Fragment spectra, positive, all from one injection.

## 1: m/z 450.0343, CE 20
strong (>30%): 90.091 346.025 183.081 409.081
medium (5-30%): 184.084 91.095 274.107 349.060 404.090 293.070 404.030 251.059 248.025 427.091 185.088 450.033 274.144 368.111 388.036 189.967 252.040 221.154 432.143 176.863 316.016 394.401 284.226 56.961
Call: Neutral losses: CH2O2 to 404.030. By mass alone: 90.091 C4H12NO+.

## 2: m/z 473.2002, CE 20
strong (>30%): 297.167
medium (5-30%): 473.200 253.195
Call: Neutral losses: C6H8O6 to 297.167. Likely formula C20H34O11 ([M+Na]+, ion C20H34NaO11+). Estimated probability 0.71.

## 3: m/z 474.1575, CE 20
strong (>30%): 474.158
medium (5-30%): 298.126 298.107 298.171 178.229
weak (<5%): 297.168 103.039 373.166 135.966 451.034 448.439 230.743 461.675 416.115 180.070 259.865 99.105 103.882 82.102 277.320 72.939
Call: Neutral losses: C6H8O6 to 298.126. By mass alone: 103.039 C4H7O3+.

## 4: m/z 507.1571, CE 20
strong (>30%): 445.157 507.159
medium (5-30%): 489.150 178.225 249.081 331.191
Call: Formula candidates: C22H29N4O6P2+ 0.11.

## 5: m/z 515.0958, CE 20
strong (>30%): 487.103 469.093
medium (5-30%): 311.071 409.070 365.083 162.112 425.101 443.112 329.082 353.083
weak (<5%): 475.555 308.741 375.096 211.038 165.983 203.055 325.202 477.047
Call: Best ion formula, uncertain: C28H19O10+. Estimated probability 0.63.

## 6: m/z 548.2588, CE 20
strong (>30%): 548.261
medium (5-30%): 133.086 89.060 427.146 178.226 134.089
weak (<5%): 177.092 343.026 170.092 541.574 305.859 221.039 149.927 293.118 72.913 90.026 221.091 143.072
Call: By mass alone: 170.092 C7H12N3O2+, 133.086 C6H13O3+, 89.060 C4H9O2+.

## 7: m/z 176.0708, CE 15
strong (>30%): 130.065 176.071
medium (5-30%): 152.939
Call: Neutral losses: CH2O2 to 130.065. Likely formula C10H9NO2 ([M+H]+, ion C10H10NO2+). Estimated probability 0.86.
Candidates for C10H9NO2 [M+H]+, with the chance of each: Indole-3-acetic acid, O=C(O)Cc1c[nH]c2ccccc12 0.14 | none of these 0.86

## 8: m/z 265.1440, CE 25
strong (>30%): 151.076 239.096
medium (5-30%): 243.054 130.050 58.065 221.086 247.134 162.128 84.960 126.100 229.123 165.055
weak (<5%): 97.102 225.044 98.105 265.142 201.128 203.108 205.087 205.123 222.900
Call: [M+H]+ of C15H20O4; probably Gamma-CEHC, Cc1c(O)cc2c(c1C)OC(C)(CCC(=O)O)CC2 or a near isomer. Estimated probability 0.70.
Candidates for C15H20O4 [M+H]+, with the chance of each: Gamma-CEHC, Cc1c(O)cc2c(c1C)OC(C)(CCC(=O)O)CC2 0.11 | none of these 0.89

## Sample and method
Study organism: Homo sapiens
Data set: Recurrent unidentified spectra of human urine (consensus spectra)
